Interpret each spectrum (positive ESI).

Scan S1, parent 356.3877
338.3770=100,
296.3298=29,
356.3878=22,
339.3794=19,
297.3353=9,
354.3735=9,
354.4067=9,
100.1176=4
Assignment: The ion is C23H50NO+. This scan alone may not settle the call. Elutes at 7.2 min.

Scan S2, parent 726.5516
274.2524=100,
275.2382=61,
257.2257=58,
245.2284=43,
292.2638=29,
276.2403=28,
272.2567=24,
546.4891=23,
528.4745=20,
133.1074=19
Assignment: Likely formula C41H75NO9 ([M+H]+, ion C41H76NO9+). Likely class: Sphingolipids. Elutes at 8.0 min.
Peak formulas, by exact mass: 546.4891 = C35H64NO3+; 292.2638 = C19H34NO+; 275.2382 = C19H31O+; 245.2284 = C18H29+

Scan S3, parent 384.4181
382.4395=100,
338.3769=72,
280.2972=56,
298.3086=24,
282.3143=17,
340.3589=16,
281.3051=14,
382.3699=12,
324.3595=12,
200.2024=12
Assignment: Losses from the precursor: C2H6O to 338.3769. Elutes at 8.9 min.

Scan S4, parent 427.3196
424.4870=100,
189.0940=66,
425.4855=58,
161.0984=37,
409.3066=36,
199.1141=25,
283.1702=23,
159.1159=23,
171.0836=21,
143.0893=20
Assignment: Ion formula probably C28H43O3+. Some main peaks are unassigned, so the spectrum may be mixed. Elutes at 7.6 min.

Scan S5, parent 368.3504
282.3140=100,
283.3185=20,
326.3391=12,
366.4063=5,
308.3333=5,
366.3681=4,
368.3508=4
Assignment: Ion formula probably C23H46NO2+. This scan alone may not settle the call. Elutes at 9.0 min.

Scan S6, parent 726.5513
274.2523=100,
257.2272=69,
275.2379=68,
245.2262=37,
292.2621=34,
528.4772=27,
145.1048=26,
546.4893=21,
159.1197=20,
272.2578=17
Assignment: Likely formula C41H75NO9 ([M+H]+, ion C41H76NO9+). Likely class: Sphingolipids. Elutes at 8.0 min.
Peak formulas, by exact mass: 546.4893 = C35H64NO3+; 275.2379 = C19H31O+; 272.2578 = C16H34NO2+; 257.2272 = C19H29+; 245.2262 = C18H29+

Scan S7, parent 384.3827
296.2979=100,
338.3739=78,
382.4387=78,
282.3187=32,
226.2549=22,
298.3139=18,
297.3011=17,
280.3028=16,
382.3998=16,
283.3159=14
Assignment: The ion is C24H50NO2+. Elutes at 9.1 min.

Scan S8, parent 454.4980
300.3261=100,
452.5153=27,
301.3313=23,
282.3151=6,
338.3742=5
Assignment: Ion formula probably C30H64NO+. Elutes at 9.3 min.
Peak formulas, by exact mass: 300.3261 = C19H42NO+; 282.3151 = C19H40N+

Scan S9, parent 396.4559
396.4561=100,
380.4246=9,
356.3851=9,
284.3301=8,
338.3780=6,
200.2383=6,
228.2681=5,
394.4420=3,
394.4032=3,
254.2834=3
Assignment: Ion formula probably C27H58N+. Elutes at 8.8 min.

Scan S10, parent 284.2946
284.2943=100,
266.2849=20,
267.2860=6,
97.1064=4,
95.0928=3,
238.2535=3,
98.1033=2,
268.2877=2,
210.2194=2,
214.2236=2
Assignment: Likely formula C18H37NO ([M+H]+, ion C18H38NO+). This scan alone may not settle the call. Elutes at 8.5 min.
Peak formulas, by exact mass: 284.2943 = C18H38NO+ (precursor); 266.2849 = C18H36N+; 238.2535 = C16H32N+

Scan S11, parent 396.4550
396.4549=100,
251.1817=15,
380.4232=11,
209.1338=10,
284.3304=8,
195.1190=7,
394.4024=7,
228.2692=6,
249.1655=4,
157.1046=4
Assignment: Not annotated. Elutes at 8.9 min.

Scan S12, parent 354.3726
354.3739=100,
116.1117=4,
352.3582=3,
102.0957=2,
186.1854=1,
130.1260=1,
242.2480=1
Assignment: Ion formula probably C23H48NO+. Elutes at 9.1 min.

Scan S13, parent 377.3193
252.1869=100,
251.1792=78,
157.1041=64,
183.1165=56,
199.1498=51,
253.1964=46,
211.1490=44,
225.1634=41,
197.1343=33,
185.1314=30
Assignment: Ion formula probably C28H41+. Elutes at 8.9 min.
Structure candidates, most likely first: CC(C)C(C)C=CC(C)C1CC=C2C3=C(CCC21C)C1(C)CCC(O)CC1=CC3 as [M+H-H2O]+, p=8%; CC(C)C(C)C=CC(C)C1CCC2C3=CC=C4C=CCCC4(C)C3=CCC21C as [M+H]+, p=7%; something else, p=85%
Peak formulas, by exact mass: 253.1964 = C19H25+; 252.1869 = C19H24+•; 251.1792 = C19H23+; 225.1634 = C17H21+; 211.1490 = C16H19+; 199.1498 = C15H19+; 197.1343 = C15H17+; 183.1165 = C14H15+

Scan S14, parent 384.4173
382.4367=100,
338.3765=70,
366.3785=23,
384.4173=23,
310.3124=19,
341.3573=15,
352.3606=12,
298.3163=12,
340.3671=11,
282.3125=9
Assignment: Losses from the precursor: C2H6O to 338.3765. Elutes at 8.9 min.

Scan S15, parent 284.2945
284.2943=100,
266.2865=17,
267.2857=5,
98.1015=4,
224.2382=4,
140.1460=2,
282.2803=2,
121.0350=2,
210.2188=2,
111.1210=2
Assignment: The ion is C18H38NO+. This scan alone may not settle the call. Elutes at 8.5 min.

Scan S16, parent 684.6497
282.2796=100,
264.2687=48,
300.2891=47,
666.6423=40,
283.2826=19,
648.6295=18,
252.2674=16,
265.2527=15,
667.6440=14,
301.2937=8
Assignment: Tentatively the lipid Cer 42:0;O4 (C42H85NO5, [M+H]+). Elutes at 9.1 min.
Peak formulas, by exact mass: 666.6423 = C42H84NO4+; 648.6295 = C42H82NO3+; 300.2891 = C18H38NO2+; 282.2796 = C18H36NO+; 265.2527 = C18H33O+; 264.2687 = C18H34N+

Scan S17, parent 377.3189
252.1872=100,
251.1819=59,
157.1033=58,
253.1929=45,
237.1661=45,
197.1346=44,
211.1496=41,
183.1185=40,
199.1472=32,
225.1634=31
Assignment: Ion formula probably C28H41+. Elutes at 9.0 min.
Structure candidates, most likely first: CC(C)C(C)C=CC(C)C1CC=C2C3=C(CCC21C)C1(C)CCC(O)CC1=CC3 as [M+H-H2O]+, p=8%; CC(C)C(C)C=CC(C)C1CCC2C3=CC=C4C=CCCC4(C)C3=CCC21C as [M+H]+, p=7%; something else, p=85%
Peak formulas, by exact mass: 252.1872 = C19H24+•; 251.1819 = C19H23+; 237.1661 = C18H21+; 225.1634 = C17H21+; 211.1496 = C16H19+; 197.1346 = C15H17+; 183.1185 = C14H15+; 157.1033 = C12H13+

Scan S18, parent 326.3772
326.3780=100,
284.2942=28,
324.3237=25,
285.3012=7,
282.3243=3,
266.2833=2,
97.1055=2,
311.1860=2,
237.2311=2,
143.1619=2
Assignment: Ion formula probably C22H48N+. This scan alone may not settle the call. Elutes at 8.5 min.

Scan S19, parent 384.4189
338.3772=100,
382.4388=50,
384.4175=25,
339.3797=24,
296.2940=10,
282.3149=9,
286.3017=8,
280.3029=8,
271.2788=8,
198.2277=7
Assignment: Ion formula probably C25H54NO+. Elutes at 9.2 min.

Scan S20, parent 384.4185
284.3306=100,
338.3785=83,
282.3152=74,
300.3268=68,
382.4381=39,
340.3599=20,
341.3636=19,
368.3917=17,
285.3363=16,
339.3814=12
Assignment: Ion formula probably C25H54NO+. Elutes at 9.4 min.
Peak formulas, by exact mass: 368.3917 = C24H50NO+; 340.3599 = C22H46NO+; 338.3785 = C23H48N+; 300.3268 = C19H42NO+; 284.3306 = C19H42N+; 282.3152 = C19H40N+

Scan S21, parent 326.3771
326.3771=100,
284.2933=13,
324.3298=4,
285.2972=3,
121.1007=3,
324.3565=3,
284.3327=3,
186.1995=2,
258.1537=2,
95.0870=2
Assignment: Ion formula probably C22H48N+. This scan alone may not settle the call. Elutes at 8.4 min.

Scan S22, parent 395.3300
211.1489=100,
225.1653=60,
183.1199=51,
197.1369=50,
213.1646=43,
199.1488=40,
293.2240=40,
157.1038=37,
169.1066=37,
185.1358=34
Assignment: The ion is C28H43O+. Elutes at 7.9 min.

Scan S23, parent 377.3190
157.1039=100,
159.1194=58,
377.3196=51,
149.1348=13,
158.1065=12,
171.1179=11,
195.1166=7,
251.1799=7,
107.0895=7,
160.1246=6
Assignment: Ion formula probably C28H41+. This ion alone may not settle the call. Some main peaks are unassigned, so the spectrum may be mixed. Elutes at 8.1 min.

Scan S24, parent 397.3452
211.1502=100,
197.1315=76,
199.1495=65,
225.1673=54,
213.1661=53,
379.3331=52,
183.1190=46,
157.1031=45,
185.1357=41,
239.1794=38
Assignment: The ion is C28H45O+. Elutes at 8.3 min.

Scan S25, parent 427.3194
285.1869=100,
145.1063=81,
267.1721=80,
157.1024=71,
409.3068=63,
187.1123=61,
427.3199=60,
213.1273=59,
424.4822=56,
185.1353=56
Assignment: The ion is C28H43O3+. This scan alone may not settle the call. Elutes at 7.3 min.
Peak formulas, by exact mass: 427.3199 = C28H43O3+ (precursor); 285.1869 = C19H25O2+; 213.1273 = C15H17O+; 187.1123 = C13H15O+; 157.1024 = C12H13+

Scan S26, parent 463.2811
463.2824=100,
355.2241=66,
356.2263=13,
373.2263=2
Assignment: Likely formula C28H40O4 ([M+Na]+, ion C28H40NaO4+). This scan alone may not settle the call. Elutes at 7.8 min.
Structure candidates for C28H40O4 [M+Na]+, most likely first: Jiangxienone, CC(C)C(C)C=CC(C)C1CCC2C(=CC(=O)OC3(C)CCC=CC3=O)C(=O)CCC21C, p=33%; CC(C)C(C)CCC(C)C1C=CC2C(=CC(=O)OC3(C)CCC=CC3=O)C(=O)CCC21C (in silico), p=4%; something else, p=63%
Peak formulas, by exact mass: 463.2824 = C28H40NaO4+ (precursor); 355.2241 = C21H32NaO3+

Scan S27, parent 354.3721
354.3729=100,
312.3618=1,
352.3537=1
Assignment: Likely formula C23H47NO ([M+H]+, ion C23H48NO+). Elutes at 9.3 min.
Structure candidates for C23H47NO [M+H]+, most likely first: CCCCCCCCCCCCCCCCCCCCCNC(C)=O (in silico), p=14%; N-icosyl-N-methylacetamide, CCCCCCCCCCCCCCCCCCCCN(C)C(C)=O, p=7%; something else, p=79%
Peak formulas, by exact mass: 354.3729 = C23H48NO+ (precursor); 312.3618 = C21H46N+

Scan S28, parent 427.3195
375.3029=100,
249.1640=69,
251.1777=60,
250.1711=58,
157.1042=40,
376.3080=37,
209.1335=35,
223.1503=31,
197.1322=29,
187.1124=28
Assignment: Ion formula probably C28H43O3+. Elutes at 7.9 min.

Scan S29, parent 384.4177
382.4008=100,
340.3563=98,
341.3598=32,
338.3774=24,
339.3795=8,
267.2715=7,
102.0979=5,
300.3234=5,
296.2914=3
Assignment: Ion formula probably C25H54NO+. This scan alone may not settle the call. Elutes at 9.3 min.

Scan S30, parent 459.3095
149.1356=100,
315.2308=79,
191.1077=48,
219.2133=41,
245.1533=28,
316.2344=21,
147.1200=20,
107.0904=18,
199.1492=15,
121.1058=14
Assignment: Not annotated. Elutes at 7.3 min.

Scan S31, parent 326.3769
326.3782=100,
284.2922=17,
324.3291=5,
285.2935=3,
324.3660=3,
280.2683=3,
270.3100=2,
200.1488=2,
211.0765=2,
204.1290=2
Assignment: Ion formula probably C22H48N+. This scan alone may not settle the call. Elutes at 8.5 min.

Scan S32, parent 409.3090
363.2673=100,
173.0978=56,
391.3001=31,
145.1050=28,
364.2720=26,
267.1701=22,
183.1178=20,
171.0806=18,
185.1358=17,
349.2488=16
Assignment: Ion formula probably C28H41O2+. This scan alone may not settle the call. Elutes at 7.1 min.

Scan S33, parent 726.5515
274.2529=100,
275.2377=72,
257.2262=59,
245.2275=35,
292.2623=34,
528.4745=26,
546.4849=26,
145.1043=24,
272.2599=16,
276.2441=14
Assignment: Likely formula C41H75NO9 ([M+H]+, ion C41H76NO9+). Likely class: Sphingolipids. Elutes at 7.9 min.
Peak formulas, by exact mass: 275.2377 = C19H31O+; 274.2529 = C19H32N+; 272.2599 = C16H34NO2+; 257.2262 = C19H29+; 245.2275 = C18H29+

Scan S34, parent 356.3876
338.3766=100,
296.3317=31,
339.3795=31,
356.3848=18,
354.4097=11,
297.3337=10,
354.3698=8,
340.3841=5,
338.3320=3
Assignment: The ion is C23H50NO+. This scan alone may not settle the call. Elutes at 7.2 min.

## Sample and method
Source: Trachymyrmex septentrionalis fungus garden with Trichoderma
Acquired on: impact
Preparation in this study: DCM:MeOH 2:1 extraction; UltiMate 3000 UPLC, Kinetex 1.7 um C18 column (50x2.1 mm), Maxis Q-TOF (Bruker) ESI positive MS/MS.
Sample: material: fungus garden; treatment: Trichoderma sp. JKS1884; extract: dichloromethane-methanol 2:1
Data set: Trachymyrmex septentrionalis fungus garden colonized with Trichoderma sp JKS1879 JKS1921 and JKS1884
Tags: Fungus garden, Trichoderma
